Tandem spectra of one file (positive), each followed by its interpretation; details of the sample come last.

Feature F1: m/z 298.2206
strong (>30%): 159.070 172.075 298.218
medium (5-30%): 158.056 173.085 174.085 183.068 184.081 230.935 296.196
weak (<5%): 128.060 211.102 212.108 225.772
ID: Ion formula probably C20H28NO+. This scan alone may not settle the call. Retention 4.5 min.

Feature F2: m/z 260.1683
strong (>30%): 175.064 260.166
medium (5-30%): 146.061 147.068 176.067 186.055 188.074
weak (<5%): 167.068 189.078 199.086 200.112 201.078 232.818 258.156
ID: Likely calcium adduct ion: CaC15H26N+. This scan alone may not settle the call. Retention 4.5 min.

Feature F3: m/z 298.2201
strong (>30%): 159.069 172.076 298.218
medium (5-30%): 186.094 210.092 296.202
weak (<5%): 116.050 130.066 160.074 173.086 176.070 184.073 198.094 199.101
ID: Ion formula probably C20H28NO+. This scan alone may not settle the call. Retention 4.5 min.
Fragment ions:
298.218: precursor
198.094: C13H12NO+
184.073: C12H10NO+
172.076: C11H10NO+
130.066: C9H8N+
116.050: C8H6N+
Structure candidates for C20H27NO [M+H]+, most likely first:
2-[(Z)-undec-4-enyl]-1H-quinolin-4-one, CCCCCCC=CCCCc1cc(=O)c2ccccc2[nH]1 (0.07)
2-[(Z)-dec-3-enyl]-1-methylquinolin-4-one, CCCCCCC=CCCc1cc(=O)c2ccccc2n1C (0.03)
other (0.90)

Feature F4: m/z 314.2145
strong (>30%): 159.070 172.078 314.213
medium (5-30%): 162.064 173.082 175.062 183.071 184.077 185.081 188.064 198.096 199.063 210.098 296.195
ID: Ion formula probably C20H28NO2+. Retention 4.5 min.

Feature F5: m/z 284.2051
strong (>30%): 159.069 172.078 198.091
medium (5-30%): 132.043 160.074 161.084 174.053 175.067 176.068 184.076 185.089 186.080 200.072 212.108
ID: Ion formula probably C19H26NO+. Retention 4.5 min.
Fragment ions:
212.108: C14H14NO+ loss of C5H12
198.091: C13H12NO+ loss of C6H14
184.076: C12H10NO+
132.043: C8H6NO+

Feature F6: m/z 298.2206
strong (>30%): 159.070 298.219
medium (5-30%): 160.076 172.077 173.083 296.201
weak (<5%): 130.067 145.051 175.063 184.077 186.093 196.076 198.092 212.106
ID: [M+H]+ of C20H27NO; a weak lead is CCCCCCCCC=CCc1cc(=O)c2ccccc2[nH]1 or something close to it. Retention 4.6 min.

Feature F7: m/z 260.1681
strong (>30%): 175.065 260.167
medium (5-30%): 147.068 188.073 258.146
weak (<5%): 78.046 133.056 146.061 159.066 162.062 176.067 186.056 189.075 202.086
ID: Ion C16H22NO2+, likely [M+H]+ of C16H21NO2; structure open. Retention 4.6 min.

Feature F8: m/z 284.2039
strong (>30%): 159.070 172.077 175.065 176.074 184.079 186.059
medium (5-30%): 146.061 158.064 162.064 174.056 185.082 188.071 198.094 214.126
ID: Ion C19H26NO+, likely [M+H]+ of C19H25NO; structure open. Some main peaks are unassigned, so the spectrum may be mixed. Retention 4.6 min.

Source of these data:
Source: Pseudomonas aeruginosa
MS platform: microTOF LC
Preparation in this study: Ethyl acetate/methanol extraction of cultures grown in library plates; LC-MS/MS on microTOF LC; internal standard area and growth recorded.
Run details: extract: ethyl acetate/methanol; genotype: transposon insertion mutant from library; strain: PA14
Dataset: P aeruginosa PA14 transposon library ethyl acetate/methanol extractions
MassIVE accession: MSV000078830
